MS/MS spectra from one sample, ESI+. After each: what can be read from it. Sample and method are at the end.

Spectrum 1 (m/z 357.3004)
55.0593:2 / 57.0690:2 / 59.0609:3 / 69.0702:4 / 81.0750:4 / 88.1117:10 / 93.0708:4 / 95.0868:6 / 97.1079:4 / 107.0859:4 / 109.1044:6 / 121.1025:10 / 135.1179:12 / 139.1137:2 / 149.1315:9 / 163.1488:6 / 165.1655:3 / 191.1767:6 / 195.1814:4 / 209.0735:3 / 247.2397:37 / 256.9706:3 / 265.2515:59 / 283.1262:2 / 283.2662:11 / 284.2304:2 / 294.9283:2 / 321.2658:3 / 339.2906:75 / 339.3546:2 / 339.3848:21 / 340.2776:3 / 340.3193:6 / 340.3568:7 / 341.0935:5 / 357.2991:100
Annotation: Likely formula C21H40O4 ([M+H]+, ion C21H41O4+). Class: Glycerolipids. A better scan would help confirm this. Estimated probability 0.93. Retention 2.8 min.
Annotated peaks: 69.0702 = C5H9+; 93.0708 = C7H9+; 107.0859 = C8H11+; 149.1315 = C11H17+; 163.1488 = C12H19+; 265.2515 = C18H33O+ (C3H8O3 lost); 339.2906 = C21H39O3+ (H2O lost); 357.2991 = precursor

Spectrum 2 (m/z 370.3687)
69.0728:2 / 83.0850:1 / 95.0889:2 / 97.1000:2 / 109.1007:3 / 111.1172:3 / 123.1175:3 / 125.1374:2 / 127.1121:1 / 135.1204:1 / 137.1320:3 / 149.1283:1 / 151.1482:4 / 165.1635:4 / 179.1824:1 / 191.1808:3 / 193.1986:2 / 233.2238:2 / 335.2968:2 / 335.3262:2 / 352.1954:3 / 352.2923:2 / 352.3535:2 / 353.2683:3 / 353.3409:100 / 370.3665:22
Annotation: Likely formula C23H44O2 ([M+NH4]+, ion C23H48NO2+). Estimated probability 0.73. Retention 2.8 min.
Annotated peaks: 151.1482 = C11H19+; 353.3409 = C23H45O2+ (NH3 lost); 370.3665 = precursor

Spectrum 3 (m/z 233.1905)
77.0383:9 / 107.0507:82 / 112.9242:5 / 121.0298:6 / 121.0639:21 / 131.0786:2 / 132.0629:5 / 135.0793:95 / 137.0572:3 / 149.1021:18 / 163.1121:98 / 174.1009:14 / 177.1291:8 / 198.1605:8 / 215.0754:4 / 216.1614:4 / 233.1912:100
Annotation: Ion formula C16H25O+; adduct and structure open. A better scan would help confirm this. Retention 2.8 min.

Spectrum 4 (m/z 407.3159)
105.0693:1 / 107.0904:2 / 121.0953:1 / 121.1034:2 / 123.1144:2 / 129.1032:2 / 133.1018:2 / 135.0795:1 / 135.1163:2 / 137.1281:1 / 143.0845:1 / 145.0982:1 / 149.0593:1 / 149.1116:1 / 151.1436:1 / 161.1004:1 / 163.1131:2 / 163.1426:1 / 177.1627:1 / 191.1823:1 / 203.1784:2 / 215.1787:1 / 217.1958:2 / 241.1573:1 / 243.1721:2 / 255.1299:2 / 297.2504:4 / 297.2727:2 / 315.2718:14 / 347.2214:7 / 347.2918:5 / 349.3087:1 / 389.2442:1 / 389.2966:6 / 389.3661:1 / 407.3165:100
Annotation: Low-mass fragments fit 135.1163 C10H15+, 133.1018 C10H13+, 129.1032 C6H13N2O+, 105.0693 C8H9+. Retention 2.8 min.

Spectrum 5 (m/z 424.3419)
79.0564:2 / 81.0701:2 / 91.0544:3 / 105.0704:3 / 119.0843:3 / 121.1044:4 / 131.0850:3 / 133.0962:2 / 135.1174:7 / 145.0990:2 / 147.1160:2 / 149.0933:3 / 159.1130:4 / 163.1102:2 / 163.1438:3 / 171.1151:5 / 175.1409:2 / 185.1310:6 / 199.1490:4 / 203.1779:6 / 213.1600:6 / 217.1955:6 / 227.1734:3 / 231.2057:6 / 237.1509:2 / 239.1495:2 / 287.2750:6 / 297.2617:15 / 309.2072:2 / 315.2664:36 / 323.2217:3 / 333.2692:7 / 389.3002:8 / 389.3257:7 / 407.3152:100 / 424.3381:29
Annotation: Tentative composition C25H46NO4+. This ion alone may not settle the call. Estimated probability 0.84. Retention 2.9 min.
Annotated peaks: 135.1174 = C10H15+; 217.1955 = C16H25+; 287.2750 = C21H35+; 315.2664 = C22H35O+; 407.3152 = C25H43O4+ (NH3 lost); 424.3381 = precursor

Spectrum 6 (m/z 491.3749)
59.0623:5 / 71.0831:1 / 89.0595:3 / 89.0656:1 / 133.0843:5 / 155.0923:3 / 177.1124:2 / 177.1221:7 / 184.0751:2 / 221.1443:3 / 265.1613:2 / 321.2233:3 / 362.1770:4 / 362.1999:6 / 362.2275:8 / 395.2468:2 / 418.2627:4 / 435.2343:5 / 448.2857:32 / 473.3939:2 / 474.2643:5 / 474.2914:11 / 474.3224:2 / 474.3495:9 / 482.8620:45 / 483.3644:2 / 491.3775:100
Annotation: Losses from the precursor: NH3 to 474.3495. Low-mass fragments fit 155.0923 C6H11N4O+, 89.0595 C4H9O2+. Retention 2.9 min.

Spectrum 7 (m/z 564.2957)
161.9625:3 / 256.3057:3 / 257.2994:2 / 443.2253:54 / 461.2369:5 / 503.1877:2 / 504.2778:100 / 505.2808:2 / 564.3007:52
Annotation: Formula candidates: C28H47NNaO7S+ 0.23. Retention 2.9 min.

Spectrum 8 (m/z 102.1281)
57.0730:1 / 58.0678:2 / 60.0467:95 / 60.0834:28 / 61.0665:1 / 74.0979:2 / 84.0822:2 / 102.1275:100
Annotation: Tentative composition C6H16N+. Retention 2.9 min.

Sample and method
Sample origin: Mus musculus
Run details: strain: C57BL/6; treatment: high-fat diet plus streptozotocin, diet reversed to control; material: dorsal root ganglia; time: 24 weeks of age
Data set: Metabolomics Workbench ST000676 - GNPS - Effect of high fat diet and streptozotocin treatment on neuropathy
